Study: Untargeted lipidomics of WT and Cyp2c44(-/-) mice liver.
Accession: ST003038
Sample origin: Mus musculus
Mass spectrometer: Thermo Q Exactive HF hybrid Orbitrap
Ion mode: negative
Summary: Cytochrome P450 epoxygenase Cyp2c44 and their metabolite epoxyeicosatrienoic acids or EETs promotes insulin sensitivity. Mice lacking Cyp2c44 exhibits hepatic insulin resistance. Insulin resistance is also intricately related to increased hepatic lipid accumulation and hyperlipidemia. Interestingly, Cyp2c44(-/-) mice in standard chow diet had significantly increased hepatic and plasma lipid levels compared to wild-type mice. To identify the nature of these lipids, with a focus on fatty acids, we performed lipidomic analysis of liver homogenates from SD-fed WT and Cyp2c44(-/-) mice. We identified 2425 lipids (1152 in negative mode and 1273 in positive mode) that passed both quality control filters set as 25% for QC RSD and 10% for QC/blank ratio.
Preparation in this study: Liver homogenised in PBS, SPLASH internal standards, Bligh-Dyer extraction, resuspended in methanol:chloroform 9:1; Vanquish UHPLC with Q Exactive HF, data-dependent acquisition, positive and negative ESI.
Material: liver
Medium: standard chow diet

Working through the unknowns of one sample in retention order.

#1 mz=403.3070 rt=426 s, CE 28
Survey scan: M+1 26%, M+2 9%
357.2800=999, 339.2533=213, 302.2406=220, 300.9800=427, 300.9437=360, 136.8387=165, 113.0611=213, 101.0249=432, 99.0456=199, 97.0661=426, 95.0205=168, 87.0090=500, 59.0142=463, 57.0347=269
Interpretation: Best ion formula, uncertain: C22H43O6-. Confidence 0.65.
Assigned peaks: 339.2533 C20H35O4- loss of C2H8O2 | 113.0611 C6H9O2- | 101.0249 C4H5O3- | 99.0456 C5H7O2- | 97.0661 C6H9O- | 87.0090 C3H3O3- | 59.0142 C2H3O2- | 57.0347 C3H5O-

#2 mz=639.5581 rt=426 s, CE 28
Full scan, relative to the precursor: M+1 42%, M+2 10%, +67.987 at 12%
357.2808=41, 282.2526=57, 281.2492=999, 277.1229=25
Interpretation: Best ion formula, uncertain: C39H75O6-.
Assigned peaks: 281.2492 C18H33O2-

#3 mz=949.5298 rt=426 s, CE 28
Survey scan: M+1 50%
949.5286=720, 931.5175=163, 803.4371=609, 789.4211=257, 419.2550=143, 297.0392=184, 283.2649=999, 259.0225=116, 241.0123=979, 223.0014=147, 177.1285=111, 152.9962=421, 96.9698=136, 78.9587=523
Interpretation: [M-H]- of C47H83O17P; a weak lead is CCC=CCC(O)C=CC1OC(O)CC(O)C1CC=CCCCC(=O)OC(COC(=O)CCCCCCCCCCCCCCCCC)COP(=O)(O)OC1C(O)C(O)C(O)C(O)C1O or something close to it. Confidence 0.55.
Assigned peaks: 949.5286 C47H82O17P- (precursor) | 931.5175 C47H80O16P- loss of H2O | 803.4371 C40H68O14P- | 789.4211 C39H66O14P- | 297.0392 C9H14O9P- | 283.2649 C18H35O2- | 259.0225 C6H12O9P- | 241.0123 C6H10O8P- | 223.0014 C6H8O7P- | 177.1285 C12H17O- | 152.9962 C3H6O5P- | 96.9698 H2O4P- | 78.9587 O3P-

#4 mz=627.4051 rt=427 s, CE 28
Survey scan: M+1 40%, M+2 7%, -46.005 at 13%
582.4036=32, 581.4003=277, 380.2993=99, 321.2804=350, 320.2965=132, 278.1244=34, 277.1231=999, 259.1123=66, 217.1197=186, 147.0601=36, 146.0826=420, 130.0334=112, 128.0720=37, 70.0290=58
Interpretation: Mass differences fit CH2O2 to 581.4003. Tentative formulas, best first: C33H59N2O7S- (score 0.51, explains 88%). Assuming C33H59N2O7S-: main product ions: 581.4003 C32H57N2O5S-, 380.2993 C23H42NOS-, 321.2804 C21H37O2-, 320.2965 C21H38NO-, 217.1197 C9H17N2O4-, 146.0826 C6H12NO3-, 130.0334 C5H8NOS-, 70.0290 C3H4NO-. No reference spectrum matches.

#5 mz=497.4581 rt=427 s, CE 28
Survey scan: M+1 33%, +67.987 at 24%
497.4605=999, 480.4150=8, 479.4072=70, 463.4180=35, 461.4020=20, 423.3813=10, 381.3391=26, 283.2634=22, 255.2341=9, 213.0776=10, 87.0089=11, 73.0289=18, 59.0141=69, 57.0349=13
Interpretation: C31H61O4-; most likely C31H62O4 as [M-H]-. No structure assigned. Confidence 0.81.
Assigned peaks: 497.4605 C31H61O4- (precursor) | 463.4180 C30H55O3- loss of CH6O | 381.3391 C24H45O3- | 255.2341 C16H31O2- | 87.0089 C3H3O3- | 73.0289 C3H5O2- | 59.0141 C2H3O2- | 57.0349 C3H5O-

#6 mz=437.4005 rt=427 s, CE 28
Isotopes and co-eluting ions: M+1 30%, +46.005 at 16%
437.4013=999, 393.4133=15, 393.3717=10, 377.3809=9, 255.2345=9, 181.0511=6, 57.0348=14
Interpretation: Composition C28H53O3-; not identified further.

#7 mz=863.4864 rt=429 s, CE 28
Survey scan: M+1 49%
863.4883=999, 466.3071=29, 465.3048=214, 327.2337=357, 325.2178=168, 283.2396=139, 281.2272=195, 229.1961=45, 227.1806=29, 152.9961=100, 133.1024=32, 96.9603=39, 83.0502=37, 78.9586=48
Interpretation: Best ion formula, uncertain: C43H77O13P2-. Another ion of the same compound would help confirm this. Confidence 0.87.
Assigned peaks: 863.4883 C43H77O13P2- (precursor) | 327.2337 C22H31O2- | 325.2178 C22H29O2- | 281.2272 C21H29- | 229.1961 C17H25- | 227.1806 C17H23- | 152.9961 C3H6O5P- | 133.1024 C10H13- | 83.0502 C5H7O- | 78.9586 O3P-

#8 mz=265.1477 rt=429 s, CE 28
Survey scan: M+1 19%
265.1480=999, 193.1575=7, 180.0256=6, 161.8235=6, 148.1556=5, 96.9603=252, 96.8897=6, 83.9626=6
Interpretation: [M-H]- of C12H26O4S; a weak lead is Dodecyl sulfate, CCCCCCCCCCCCOS(=O)(=O)O or something close to it. Class: Organic sulfuric acids and derivatives. Confidence 0.52.
Assigned peaks: 265.1480 C12H25O4S- (precursor) | 96.9603 HO4S-
Chance of each structure for C12H26O4S [M-H]-: Dodecyl sulfate, CCCCCCCCCCCCOS(=O)(=O)O (52%) | other (48%)

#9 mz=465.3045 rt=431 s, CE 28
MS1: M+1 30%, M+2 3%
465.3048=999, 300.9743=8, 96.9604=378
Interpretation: [M-H]- of C27H46O4S; a weak lead is cholesterol sulfate, CC(C)CCCC(C)C1CCC2C3CC=C4CC(OS(=O)(=O)O)CCC4(C)C3CCC12C or something close to it. Class: Steroids and steroid derivatives. A better scan would help confirm this. Confidence 0.58.
Assigned peaks: 465.3048 C27H45O4S- (precursor) | 96.9604 HO4S-
Chance of each structure for C27H46O4S [M-H]-: cholesterol sulfate, CC(C)CCCC(C)C1CCC2C3CC=C4CC(OS(=O)(=O)O)CCC4(C)C3CCC12C (37%) | CC(C)CCCC(C)C1CC2C3CC=C4CC(OS(=O)(=O)O)CCC4(C)C3CCC2(C)C1 (8%) | CC(CCC(C)(C)C)C1CCC2C3CC=C4CC(OS(=O)(=O)O)CCC4(C)C3CCC12C (8%) | CC(C)CCCC(C)C1CCC2C3CC=C4CCCC(OS(=O)(=O)O)C4(C)C3CCC12C (4%) | 5a-cholest-7-en-3b-ol sulfate, CC(C)CCCC(C)C1CCC2C3=CCC4CC(OS(=O)(=O)O)CCC4(C)C3CCC21C (3%) | other (40%)

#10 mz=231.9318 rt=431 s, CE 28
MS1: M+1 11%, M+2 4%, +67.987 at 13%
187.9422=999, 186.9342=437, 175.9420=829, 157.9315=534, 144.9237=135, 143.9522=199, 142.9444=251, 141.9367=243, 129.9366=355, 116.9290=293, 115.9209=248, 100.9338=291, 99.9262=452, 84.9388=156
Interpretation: Likely inorganic or metal-containing ion. Confidence 0.80.

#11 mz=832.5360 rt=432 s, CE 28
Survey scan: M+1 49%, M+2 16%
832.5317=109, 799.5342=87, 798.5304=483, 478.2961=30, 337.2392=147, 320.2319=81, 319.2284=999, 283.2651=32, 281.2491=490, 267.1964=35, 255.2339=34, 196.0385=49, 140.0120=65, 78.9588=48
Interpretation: Best ion formula, uncertain: C43H79NO12P-. Another ion of the same compound would help confirm this. Confidence 0.64.
Assigned peaks: 832.5317 C43H79NO12P- (precursor) | 337.2392 C20H33O4- | 319.2284 C20H31O3- | 281.2491 C18H33O2- | 196.0385 C5H11NO5P- | 140.0120 C2H7NO4P- | 78.9588 O3P-

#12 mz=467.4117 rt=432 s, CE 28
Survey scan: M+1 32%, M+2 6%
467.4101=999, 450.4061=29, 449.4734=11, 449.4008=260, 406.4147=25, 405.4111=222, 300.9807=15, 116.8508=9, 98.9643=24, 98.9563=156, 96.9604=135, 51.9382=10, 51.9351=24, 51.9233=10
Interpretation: C29H55O4-; most likely C29H56O4 as [M-H]-. No structure assigned. Class: Fatty Acyls. Confidence 0.85.
Assigned peaks: 467.4101 C29H55O4- (precursor) | 449.4008 C29H53O3- loss of H2O | 405.4111 C28H53O- loss of CH2O3
Chance of each structure for C29H56O4 [M-H]-: nonacosanedioic acid, O=C(O)CCCCCCCCCCCCCCCCCCCCCCCCCCCC(=O)O (18%) | 4-(5,9-diethyltridecan-7-yl)dodecanedioic acid, CCCCC(CC)CC(CC(CC)CCCC)C(CCCCCCCC(=O)O)CCC(=O)O (6%) | 2,2-bis(8-methylnonyl)nonanedioic acid, CC(C)CCCCCCCC(CCCCCCCC(C)C)(CCCCCCC(=O)O)C(=O)O (5%) | other (71%)

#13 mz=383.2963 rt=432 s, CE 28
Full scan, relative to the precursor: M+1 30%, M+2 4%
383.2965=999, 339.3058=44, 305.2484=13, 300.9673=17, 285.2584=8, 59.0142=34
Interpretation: A weak lead: FA 26:6, C26H40O2, [M-H]-. Confidence 0.51.
Assigned peaks: 383.2965 C26H39O2- (precursor) | 339.3058 C25H39- loss of CO2 | 305.2484 C20H33O2- loss of C6H6 | 285.2584 C21H33- loss of C5H6O2 | 59.0142 C2H3O2-

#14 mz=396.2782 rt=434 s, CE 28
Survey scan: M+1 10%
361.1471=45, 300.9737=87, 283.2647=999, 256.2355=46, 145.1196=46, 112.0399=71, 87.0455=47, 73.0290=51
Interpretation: Small ions: 112.0399 C5H6NO2-, 73.0290 C3H5O2-. Tentative formulas, best first: C19H42NO5S- (score 0.08, explains 65%). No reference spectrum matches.

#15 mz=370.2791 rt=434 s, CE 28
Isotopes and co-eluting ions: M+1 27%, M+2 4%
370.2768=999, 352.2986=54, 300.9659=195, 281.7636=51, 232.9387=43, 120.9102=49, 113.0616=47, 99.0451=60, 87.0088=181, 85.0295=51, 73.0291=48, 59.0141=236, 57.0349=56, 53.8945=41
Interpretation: Small ions: 113.0616 C6H9O2-, 99.0451 C5H7O2-, 87.0088 C3H3O3-, 85.0295 C4H5O2-, 73.0291 C3H5O2-, 59.0141 C2H3O2-, 57.0349 C3H5O-. Formula: undetermined. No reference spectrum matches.
